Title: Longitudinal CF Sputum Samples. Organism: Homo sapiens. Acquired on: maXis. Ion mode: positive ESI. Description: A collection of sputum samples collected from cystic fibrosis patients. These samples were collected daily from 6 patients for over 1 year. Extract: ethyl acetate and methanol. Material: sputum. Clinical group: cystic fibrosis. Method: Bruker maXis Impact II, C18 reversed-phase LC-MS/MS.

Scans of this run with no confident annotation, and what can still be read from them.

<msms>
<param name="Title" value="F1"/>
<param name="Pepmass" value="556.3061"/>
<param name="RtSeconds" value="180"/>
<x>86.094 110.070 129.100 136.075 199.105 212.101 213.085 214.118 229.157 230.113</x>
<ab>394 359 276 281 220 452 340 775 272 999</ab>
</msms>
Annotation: Small ions: 136.075 C8H10NO+.

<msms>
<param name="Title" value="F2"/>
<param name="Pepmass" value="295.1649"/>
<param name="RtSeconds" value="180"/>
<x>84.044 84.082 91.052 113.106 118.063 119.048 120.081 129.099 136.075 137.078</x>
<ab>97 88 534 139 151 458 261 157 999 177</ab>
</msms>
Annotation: Ion C15H23N2O4+, likely [M+H]+ of C15H22N2O4; structure open. Likely class: Carboxylic acids and derivatives.
Peak assignments: m/z 84.044 C4H6NO+; m/z 119.048 C8H7O+; m/z 120.081 C8H10N+; m/z 136.075 C8H10NO+

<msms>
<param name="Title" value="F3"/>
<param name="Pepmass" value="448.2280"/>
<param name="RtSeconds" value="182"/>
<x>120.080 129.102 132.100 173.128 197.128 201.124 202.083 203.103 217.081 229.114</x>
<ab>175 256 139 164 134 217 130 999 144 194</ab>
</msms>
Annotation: Small ions: 173.128 C8H17N2O2+, 129.102 C6H13N2O+, 120.080 C8H10N+.

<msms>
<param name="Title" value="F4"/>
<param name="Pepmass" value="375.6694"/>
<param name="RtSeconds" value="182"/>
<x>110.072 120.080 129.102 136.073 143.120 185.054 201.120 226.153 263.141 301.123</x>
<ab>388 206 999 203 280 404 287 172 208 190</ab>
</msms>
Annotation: Small ions: 129.102 C6H13N2O+, 120.080 C8H10N+.

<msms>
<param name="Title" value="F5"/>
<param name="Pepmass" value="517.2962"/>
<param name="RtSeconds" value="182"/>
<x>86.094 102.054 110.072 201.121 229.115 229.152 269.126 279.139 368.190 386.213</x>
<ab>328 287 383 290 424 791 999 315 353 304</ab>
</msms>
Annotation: Ion C22H41N6O8+, likely [M+H]+ of C22H40N6O8; structure open. A better scan would help confirm this.
Peak assignments: m/z 102.054 C4H8NO2+; m/z 201.121 C9H17N2O3+; m/z 229.115 C8H15N5O3+•; m/z 269.126 C16H17N2O2+; m/z 279.139 C8H19N6O5+; m/z 368.190 C16H26N5O5+; m/z 386.213 C17H30N4O6+•

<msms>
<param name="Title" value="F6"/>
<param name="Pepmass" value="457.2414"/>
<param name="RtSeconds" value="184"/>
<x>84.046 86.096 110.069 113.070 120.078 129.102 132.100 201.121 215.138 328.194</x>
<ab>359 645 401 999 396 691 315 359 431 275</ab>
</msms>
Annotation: Small ions: 129.102 C6H13N2O+, 113.070 C5H9N2O+, 86.096 C5H12N+.

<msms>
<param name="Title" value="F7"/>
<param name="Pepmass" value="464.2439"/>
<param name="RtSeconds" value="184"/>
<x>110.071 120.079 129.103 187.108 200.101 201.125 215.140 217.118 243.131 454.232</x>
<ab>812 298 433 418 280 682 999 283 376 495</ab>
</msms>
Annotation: Small ions: 120.079 C8H10N+.

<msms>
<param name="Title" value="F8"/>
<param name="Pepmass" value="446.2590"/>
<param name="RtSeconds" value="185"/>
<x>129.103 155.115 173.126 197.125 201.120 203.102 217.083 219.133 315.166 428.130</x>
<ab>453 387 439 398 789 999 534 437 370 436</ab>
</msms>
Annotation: No annotation.

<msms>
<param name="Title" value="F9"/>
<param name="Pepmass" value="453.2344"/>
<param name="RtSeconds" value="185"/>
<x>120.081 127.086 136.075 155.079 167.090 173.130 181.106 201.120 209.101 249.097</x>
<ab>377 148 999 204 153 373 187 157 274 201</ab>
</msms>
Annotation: Best ion formula, uncertain: C21H33N4O7+. A better scan would help confirm this.
Ranked candidates for C21H32N4O7 [M+H]+: CC(C)CC(NC(=O)C(N)CO)C(=O)NC(Cc1ccc(O)cc1)C(=O)NC(C)C(=O)O, p=0.24; not listed, p=0.76
Peak assignments: m/z 120.081 C8H10N+; m/z 127.086 C6H11N2O+; m/z 136.075 C8H10NO+; m/z 167.090 C6H15O5+; m/z 181.106 C7H17O5+

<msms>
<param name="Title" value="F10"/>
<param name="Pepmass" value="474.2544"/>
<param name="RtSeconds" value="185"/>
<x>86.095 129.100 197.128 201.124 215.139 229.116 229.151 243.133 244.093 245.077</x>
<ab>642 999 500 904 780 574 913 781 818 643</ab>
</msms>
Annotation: Best ion formula, uncertain: C20H36N5O8+. A better scan would help confirm this.
Peak assignments: m/z 86.095 C5H12N+; m/z 197.128 C10H17N2O2+; m/z 201.124 C12H15N3+•; m/z 229.116 C10H17N2O4+; m/z 243.133 C11H19N2O4+; m/z 245.077 C12H11N3O3+•

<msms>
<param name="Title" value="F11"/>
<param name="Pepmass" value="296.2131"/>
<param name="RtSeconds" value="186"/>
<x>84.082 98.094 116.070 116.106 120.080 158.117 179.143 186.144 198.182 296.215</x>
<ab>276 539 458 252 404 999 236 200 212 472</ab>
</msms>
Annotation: Small ions: 120.080 C8H10N+.

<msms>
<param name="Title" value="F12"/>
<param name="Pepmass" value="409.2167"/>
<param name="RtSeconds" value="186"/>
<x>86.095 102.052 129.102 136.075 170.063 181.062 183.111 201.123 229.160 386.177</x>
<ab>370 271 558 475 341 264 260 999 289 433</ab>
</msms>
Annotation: Small ions: 136.075 C8H10NO+, 129.102 C6H13N2O+, 86.095 C5H12N+.

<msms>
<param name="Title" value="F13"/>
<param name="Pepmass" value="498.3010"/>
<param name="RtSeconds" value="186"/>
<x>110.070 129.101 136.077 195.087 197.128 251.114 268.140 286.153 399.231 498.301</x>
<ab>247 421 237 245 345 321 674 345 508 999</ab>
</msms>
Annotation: Ion C22H40N7O6+, likely [M+H]+ of C22H39N7O6; structure open. A better scan would help confirm this.
Ranked candidates for C22H39N7O6 [M+H]+: CC(C)CC(NC(=O)C(CCCNC(=N)N)NC(=O)C1CCC(=O)N1)C(=O)NC(C(=O)O)C(C)C (in silico), p=0.10; CCC(C)C(NC(=O)C(CCCNC(=N)N)NC(=O)C1CCC(=O)N1)C(=O)NC(C(=O)O)C(C)C (in silico), p=0.04; not listed, p=0.86
Peak assignments: m/z 110.070 C5H8N3+; m/z 129.101 C6H13N2O+; m/z 195.087 C8H11N4O2+; m/z 197.128 C10H17N2O2+; m/z 399.231 C17H31N6O5+; m/z 498.301 precursor

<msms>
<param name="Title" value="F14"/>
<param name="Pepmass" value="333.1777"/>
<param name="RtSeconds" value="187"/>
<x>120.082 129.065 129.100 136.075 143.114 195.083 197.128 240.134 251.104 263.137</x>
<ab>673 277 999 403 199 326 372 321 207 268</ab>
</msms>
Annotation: Best ion formula, uncertain: C16H26N2NaO4+. A better scan would help confirm this.

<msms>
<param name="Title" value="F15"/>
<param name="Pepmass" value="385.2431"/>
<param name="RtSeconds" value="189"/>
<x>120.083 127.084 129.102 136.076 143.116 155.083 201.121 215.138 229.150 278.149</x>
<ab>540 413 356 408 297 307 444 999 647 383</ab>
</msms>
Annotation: Small ions: 129.102 C6H13N2O+.

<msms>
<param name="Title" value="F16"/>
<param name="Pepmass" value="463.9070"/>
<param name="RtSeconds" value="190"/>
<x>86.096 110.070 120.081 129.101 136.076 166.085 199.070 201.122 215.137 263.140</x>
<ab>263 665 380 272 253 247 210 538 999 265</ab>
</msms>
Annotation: Small ions: 136.076 C8H10NO+, 120.081 C8H10N+, 86.096 C5H12N+.

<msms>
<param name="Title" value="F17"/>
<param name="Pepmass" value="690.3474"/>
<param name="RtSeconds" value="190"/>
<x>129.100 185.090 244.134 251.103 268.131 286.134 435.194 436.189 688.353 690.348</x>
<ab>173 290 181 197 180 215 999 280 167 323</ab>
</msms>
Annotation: No confident match or formula.

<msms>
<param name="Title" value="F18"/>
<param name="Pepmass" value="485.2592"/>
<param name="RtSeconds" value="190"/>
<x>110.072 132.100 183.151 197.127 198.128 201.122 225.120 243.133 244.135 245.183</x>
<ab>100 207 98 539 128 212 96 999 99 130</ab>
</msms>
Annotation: Best ion formula, uncertain: C22H37N4O8+. A better scan would help confirm this.
Peak assignments: m/z 132.100 C6H14NO2+; m/z 197.127 C10H17N2O2+; m/z 201.122 C9H17N2O3+; m/z 243.133 C11H19N2O4+; m/z 245.183 C12H25N2O3+

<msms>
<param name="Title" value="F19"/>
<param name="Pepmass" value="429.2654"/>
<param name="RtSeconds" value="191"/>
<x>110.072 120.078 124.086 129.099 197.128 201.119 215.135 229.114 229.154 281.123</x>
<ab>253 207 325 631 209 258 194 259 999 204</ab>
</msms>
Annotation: Small ions: 124.086 C6H10N3+.

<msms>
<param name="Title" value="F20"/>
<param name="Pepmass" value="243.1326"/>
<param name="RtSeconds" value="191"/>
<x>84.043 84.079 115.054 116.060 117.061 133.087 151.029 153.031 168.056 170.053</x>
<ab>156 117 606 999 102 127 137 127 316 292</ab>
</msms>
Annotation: Ion C11H19N2O4+, likely [M+H]+ of C11H18N2O4; structure open. Likely class: Carboxylic acids and derivatives. A better scan would help confirm this.
Ranked candidates for C11H18N2O4 [M+H]+: Pyroglutamylleucine, CC(C)CC(NC(=O)C1CCC(=O)N1)C(=O)O, p=0.10; not listed, p=0.90
Peak assignments: m/z 115.054 C9H7+; m/z 116.060 C9H8+•; m/z 133.087 C9H11N+•

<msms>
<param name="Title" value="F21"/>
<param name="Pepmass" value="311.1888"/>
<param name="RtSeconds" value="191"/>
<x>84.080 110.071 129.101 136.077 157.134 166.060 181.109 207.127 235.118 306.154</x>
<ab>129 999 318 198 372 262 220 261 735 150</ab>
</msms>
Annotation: Small ions: 84.080 C5H10N+.

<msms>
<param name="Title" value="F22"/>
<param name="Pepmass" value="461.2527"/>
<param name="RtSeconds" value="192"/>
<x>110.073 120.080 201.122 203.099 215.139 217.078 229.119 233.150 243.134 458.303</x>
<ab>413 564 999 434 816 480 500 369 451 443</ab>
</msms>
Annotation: Small ions: 120.080 C8H10N+.

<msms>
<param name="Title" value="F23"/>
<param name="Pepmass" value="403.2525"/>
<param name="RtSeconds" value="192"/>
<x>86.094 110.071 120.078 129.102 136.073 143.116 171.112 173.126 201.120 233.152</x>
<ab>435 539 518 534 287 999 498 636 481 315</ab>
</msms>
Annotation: Small ions: 129.102 C6H13N2O+, 110.071 C5H8N3+.

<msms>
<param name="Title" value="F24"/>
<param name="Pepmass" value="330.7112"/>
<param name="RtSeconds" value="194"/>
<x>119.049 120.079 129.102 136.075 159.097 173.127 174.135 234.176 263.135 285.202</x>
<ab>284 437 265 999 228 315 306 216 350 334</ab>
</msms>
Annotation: Unknown.

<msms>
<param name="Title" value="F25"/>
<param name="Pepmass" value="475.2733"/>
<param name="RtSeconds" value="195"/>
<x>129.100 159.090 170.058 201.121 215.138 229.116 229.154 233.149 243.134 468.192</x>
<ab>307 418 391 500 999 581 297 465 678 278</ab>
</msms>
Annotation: Small ions: 159.090 C10H11N2+.

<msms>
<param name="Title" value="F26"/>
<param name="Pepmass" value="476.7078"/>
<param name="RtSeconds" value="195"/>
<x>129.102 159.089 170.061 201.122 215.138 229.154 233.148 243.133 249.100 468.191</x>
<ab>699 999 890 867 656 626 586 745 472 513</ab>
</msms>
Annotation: No annotation.

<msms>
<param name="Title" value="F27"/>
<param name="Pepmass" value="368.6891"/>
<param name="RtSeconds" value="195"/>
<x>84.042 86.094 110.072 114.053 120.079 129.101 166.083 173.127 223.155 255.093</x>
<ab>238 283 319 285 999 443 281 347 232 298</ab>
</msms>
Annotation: No confident match or formula.

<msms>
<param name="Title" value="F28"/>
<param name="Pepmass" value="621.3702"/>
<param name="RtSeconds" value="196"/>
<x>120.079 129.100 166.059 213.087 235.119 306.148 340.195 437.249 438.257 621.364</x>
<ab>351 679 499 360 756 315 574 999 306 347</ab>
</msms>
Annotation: Ion C29H49N8O7+, likely [M+H]+ of C29H48N8O7; structure open. Likely class: Polypeptides. A better scan would help confirm this.
Peak assignments: m/z 120.079 C8H10N+; m/z 213.087 C10H9N6+; m/z 235.119 C13H17NO3+•; m/z 306.148 C20H20NO2+; m/z 340.195 C15H26N5O4+; m/z 438.257 C22H36N3O6+; m/z 621.364 precursor

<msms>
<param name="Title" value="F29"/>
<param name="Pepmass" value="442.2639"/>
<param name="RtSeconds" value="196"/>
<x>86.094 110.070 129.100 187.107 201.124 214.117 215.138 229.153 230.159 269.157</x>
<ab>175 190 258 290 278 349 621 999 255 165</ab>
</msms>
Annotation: No confident match or formula.

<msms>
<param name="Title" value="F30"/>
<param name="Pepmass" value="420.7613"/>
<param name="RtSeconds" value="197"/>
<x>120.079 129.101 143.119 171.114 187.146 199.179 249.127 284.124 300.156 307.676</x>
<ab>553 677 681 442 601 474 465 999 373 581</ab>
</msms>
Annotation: Unknown.
